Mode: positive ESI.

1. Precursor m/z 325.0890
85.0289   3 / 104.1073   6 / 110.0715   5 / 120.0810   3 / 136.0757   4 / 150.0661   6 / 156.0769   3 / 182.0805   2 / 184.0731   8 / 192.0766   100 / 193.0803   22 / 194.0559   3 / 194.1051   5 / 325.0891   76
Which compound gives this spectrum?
Tentative composition C13H18NaO8+. A better scan would help confirm this. Confidence 0.84. Observed at 0.5 min.

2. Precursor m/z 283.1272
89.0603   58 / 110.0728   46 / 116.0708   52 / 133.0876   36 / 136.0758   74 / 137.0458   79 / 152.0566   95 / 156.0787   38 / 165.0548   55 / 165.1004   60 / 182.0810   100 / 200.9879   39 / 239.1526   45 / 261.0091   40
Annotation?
By mass alone: 137.0458 C5H5N4O+, 136.0758 C8H10NO+, 116.0708 C5H10NO2+, 89.0603 C4H9O2+. Commonly read as 136.0758 (tyrosine immonium), 89.0603 (polyethylene glycol unit), though other structures fit. Observed at 0.6 min.

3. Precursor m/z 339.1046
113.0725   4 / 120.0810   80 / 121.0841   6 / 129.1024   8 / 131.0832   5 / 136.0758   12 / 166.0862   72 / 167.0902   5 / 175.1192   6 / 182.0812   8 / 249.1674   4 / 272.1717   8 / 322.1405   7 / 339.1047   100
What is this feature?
By mass alone: 136.0758 C8H10NO+, 129.1024 C6H13N2O+, 120.0810 C8H10N+. Commonly read as 136.0758 (tyrosine immonium), 120.0810 (phenylalanine immonium), though other structures fit. Observed at 0.6 min.

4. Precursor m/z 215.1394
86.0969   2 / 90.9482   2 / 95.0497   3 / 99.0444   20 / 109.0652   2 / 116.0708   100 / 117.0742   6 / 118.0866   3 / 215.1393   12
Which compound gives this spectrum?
Tentative composition C10H19N2O3+. Confidence 0.65. Observed at 0.6 min.
Fragment ions: 99.0444 C5H7O2+ (loss of C5H12N2O); 116.0708 C5H10NO2+ (loss of C5H9NO); 215.1393 precursor

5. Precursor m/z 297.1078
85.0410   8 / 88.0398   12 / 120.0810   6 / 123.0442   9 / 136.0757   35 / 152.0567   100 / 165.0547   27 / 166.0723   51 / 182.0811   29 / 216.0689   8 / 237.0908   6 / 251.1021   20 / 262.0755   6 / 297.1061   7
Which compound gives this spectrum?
Tentative composition C13H17N2O6+. The call may need more than this one scan. Observed at 0.6 min.

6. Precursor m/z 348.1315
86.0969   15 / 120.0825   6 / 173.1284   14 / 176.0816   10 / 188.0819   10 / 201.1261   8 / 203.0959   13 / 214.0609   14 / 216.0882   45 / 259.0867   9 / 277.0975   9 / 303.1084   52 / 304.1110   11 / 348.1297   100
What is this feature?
[M+H]+ of C15H17N5O5; probably Kinetin Riboside, OCC1OC(n2cnc3c(NCc4ccco4)ncnc32)C(O)C1O or a near isomer. Confidence 0.90. Observed at 0.6 min.
Fragment ions: 86.0969 C5H12N+; 176.0816 C9H10N3O+ (loss of C6H8N2O4); 188.0819 C10H10N3O+ (loss of C5H8N2O4); 201.1261 C12H15N3+•; 214.0609 C11H8N3O2+ (loss of C4H10N2O3); 216.0882 C10H10N5O+ (loss of C5H8O4); 303.1084 C14H15N4O4+ (loss of CH3NO); 348.1297 precursor
Candidates for C15H17N5O5 [M+H]+, with the chance of each: 0.48 Kinetin Riboside, OCC1OC(n2cnc3c(NCc4ccco4)ncnc32)C(O)C1O; 0.06 CC#Cc1nc(N)c2c(C(N)=O)cn(C3OC(CO)C(O)C3O)c2n1; 0.46 other

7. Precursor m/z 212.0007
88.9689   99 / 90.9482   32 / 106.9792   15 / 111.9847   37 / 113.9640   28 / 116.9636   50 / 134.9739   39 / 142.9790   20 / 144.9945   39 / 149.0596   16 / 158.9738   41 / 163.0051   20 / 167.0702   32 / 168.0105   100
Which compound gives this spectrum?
Likely iron adduct ion: FeC7H10NO3+. Confidence 0.93. Observed at 0.6 min.

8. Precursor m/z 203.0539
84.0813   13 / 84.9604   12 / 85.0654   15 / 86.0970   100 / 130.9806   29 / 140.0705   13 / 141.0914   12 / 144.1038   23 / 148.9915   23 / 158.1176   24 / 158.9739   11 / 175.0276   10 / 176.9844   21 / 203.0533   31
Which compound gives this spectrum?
By mass alone: 140.0705 C7H10NO2+, 85.0654 C5H9O+. Observed at 0.5 min.

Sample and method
Listed for the study as a whole: Homo sapiens, environmental samples
Acquired on: Orbitrap (Q-Exactive)
Study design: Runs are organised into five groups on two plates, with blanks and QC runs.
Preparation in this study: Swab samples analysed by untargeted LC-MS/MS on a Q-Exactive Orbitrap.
Material: swab
Repository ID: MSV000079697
